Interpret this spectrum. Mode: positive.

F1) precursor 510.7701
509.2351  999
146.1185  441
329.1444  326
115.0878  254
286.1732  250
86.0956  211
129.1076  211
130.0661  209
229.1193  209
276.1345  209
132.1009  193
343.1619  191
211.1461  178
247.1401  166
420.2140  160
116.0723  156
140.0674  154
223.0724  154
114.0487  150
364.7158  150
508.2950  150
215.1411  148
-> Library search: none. No formula scored well. Small ions: 146.1185 C7H16NO2+, 130.0661 C9H8N+, 86.0956 C5H12N+. Often a marker: 130.0661 (indole methylene), 86.0956 (leucine or isoleucine immonium); isomers are possible. tR 266 s.

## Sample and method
Source: Homo sapiens
Acquired on: maXis
Study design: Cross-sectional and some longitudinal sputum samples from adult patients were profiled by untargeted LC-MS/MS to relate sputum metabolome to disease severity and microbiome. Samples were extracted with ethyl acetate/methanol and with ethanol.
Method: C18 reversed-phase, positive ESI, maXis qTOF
Material: sputum
Study: Cross Sectional CF Sputum Samples
